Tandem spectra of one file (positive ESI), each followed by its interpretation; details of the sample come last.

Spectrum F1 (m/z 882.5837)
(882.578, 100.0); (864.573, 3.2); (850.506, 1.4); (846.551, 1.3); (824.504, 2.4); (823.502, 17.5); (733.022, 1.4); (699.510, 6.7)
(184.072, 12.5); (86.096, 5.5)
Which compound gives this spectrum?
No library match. Formula: undetermined. Precursor loses H2O to 864.573. By mass alone: 86.096 C5H12N+.

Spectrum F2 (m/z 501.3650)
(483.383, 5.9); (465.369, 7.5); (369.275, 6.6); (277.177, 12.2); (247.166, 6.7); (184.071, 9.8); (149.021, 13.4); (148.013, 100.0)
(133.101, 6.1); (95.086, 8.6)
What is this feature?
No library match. Formula: undetermined. By mass alone: 133.101 C10H13+, 95.086 C7H11+.

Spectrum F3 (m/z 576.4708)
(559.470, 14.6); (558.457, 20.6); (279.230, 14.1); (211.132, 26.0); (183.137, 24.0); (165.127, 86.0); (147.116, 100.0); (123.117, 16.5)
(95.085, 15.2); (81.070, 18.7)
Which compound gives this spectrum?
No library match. Ranked ion formulas (unconfirmed): C34H62N3O4+, score 0.16. Precursor loses H2O to 558.457. By mass alone: 147.116 C11H15+, 123.117 C9H15+, 95.085 C7H11+, 81.070 C6H9+.

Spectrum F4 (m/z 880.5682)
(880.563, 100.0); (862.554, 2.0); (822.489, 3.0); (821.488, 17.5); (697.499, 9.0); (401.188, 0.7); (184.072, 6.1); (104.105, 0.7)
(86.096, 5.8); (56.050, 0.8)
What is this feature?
Ion formula probably C48H83NO11P+. (p = 0.66).
Assigned peaks: 56.050 C3H6N+; 86.096 C5H12N+; 184.072 C5H15NO4P+; 862.554 C48H81NO10P+ (H2O lost); 880.563 C48H83NO11P+ precursor

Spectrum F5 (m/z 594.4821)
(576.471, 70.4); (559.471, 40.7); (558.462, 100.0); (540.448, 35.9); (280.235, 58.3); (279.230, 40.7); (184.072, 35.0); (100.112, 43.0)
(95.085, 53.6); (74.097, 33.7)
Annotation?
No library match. Formula: undetermined. Precursor loses H2O to 576.471, 2 H2O to 558.462, 3 H2O to 540.448. By mass alone: 100.112 C6H14N+, 95.085 C7H11+, 74.097 C4H12N+.

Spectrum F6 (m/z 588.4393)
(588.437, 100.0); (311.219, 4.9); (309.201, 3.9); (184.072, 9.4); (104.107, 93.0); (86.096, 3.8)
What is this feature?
Likely formula C32H63NO6P ([M]+, ion C32H63NO6P+). (p = 0.93).
Assigned peaks: 86.096 C5H12N+; 104.107 C5H14NO+; 184.072 C5H15NO4P+; 588.437 C32H63NO6P+ precursor

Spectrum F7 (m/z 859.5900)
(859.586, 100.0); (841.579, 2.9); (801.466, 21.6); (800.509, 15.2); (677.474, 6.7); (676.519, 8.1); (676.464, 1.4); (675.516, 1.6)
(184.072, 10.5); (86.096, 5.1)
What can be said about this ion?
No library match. Formula: undetermined. Precursor loses H2O to 841.579. By mass alone: 86.096 C5H12N+.

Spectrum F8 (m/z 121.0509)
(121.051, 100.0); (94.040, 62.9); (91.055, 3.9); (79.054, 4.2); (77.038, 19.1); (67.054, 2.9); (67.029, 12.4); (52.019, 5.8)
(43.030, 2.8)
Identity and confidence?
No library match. Formula: undetermined. Precursor loses HCN to 94.040. By mass alone: 79.054 C6H7+, 77.038 C6H5+, 67.029 C3H3N2+, 52.019 C3H2N+.

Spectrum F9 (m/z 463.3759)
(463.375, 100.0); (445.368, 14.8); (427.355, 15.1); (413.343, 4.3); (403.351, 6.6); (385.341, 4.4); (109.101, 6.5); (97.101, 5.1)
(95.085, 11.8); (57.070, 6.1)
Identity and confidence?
Ion formula probably C29H51O4+. (p = 0.79).
Assigned peaks: 57.070 C4H9+; 95.085 C7H11+; 97.101 C7H13+; 109.101 C8H13+; 413.343 C28H45O2+ (CH6O2 lost); 427.355 C29H47O2+ (2 H2O lost); 445.368 C29H49O3+ (H2O lost); 463.375 C29H51O4+ precursor

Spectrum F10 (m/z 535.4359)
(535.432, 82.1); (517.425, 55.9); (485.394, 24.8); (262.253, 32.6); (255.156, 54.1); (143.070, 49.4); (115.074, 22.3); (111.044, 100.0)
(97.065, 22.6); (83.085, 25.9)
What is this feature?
Ion formula probably C33H59O5+. (p = 0.77).
Assigned peaks: 83.085 C6H11+; 97.065 C6H9O+; 111.044 C6H7O2+; 115.074 C6H11O2+; 143.070 C7H11O3+; 517.425 C33H57O4+ (H2O lost); 535.432 C33H59O5+ precursor

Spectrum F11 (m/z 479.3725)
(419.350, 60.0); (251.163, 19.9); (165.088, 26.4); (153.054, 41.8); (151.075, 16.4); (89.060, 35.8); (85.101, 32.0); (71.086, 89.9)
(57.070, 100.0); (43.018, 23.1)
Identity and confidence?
Ion formula probably C29H51O5+. (p = 0.57).
Assigned peaks: 43.018 C2H3O+; 57.070 C4H9+; 71.086 C5H11+; 85.101 C6H13+; 151.075 C9H11O2+; 153.054 C8H9O3+; 251.163 C15H23O3+; 419.350 C27H47O3+ (C2H4O2 lost)

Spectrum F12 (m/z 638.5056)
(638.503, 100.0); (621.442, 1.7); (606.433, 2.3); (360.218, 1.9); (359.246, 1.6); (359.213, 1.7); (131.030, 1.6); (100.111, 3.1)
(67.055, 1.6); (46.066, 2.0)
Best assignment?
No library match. Formula: undetermined. By mass alone: 100.111 C6H14N+, 67.055 C5H7+, 46.066 C2H8N+.

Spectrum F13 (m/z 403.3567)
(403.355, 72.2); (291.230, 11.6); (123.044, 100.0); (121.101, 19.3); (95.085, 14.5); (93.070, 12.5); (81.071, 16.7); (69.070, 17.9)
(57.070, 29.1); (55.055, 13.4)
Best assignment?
Likely formula C27H46O2 ([M+H]+, ion C27H47O2+). (p = 0.74).
Assigned peaks: 55.055 C4H7+; 57.070 C4H9+; 69.070 C5H9+; 81.071 C6H9+; 93.070 C7H9+; 95.085 C7H11+; 121.101 C9H13+; 123.044 C7H7O2+; 291.230 C19H31O2+; 403.355 C27H47O2+ precursor

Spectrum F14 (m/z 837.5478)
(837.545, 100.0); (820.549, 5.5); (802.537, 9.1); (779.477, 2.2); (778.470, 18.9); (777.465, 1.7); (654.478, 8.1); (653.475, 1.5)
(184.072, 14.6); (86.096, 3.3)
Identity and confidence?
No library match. Formula: undetermined. Precursor loses C3H9N to 778.470. By mass alone: 86.096 C5H12N+.

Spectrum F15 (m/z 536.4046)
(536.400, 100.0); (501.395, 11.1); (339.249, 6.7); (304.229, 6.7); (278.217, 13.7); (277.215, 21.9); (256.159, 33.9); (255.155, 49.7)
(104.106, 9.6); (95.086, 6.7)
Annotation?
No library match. Formula: undetermined. By mass alone: 104.106 C5H14NO+, 95.086 C7H11+.

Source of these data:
Sample origin: Homo sapiens
Mass spectrometer: 6545 Q-TOF LC/MS
Dataset: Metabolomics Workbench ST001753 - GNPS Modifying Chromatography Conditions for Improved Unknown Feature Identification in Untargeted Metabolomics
